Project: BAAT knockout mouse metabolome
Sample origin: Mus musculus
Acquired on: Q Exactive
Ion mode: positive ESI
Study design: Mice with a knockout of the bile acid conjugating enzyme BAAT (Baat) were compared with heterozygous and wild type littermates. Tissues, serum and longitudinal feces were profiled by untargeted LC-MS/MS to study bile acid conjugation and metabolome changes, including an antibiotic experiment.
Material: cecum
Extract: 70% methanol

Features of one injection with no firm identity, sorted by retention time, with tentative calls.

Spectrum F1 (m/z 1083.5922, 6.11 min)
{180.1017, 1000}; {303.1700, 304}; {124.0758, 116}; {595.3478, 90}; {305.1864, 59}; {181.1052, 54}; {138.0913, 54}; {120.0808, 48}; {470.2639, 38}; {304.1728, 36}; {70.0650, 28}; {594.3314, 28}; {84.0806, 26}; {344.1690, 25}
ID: Small ions: 138.0913 C8H12NO+, 124.0758 C7H10NO+. No confident formula. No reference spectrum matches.

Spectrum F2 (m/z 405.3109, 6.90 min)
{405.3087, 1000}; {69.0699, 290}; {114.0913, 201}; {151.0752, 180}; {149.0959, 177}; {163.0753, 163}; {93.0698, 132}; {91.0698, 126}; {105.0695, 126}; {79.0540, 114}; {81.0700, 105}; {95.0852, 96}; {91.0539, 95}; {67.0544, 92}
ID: Tentative formulas, best first: C24H41N2O3+ 0.82. If right, neutral C24H40N2O3, [M+H]+. Under C24H41N2O3+: peaks explained: 163.0753 C10H11O2+, 151.0752 C9H11O2+, 149.0959 C10H13O+, 114.0913 C6H12NO+, 105.0695 C8H9+, 95.0852 C7H11+, 93.0698 C7H9+, 91.0539 C7H7+, 81.0700 C6H9+, 79.0540 C6H7+, 69.0699 C5H9+, 67.0544 C5H7+. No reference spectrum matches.

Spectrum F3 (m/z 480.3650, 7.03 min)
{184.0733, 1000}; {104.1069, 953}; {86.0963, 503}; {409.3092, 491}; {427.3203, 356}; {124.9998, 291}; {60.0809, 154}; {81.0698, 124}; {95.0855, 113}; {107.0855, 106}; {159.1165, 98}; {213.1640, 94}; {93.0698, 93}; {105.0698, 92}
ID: Small ions: 159.1165 C12H15+, 107.0855 C8H11+, 105.0698 C8H9+, 104.1069 C5H14NO+, 95.0855 C7H11+, 93.0698 C7H9+, 86.0963 C5H12N+, 81.0698 C6H9+, 60.0809 C3H10N+. Often a marker: 104.1069 (choline); isomers are possible. No confident formula. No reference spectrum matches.
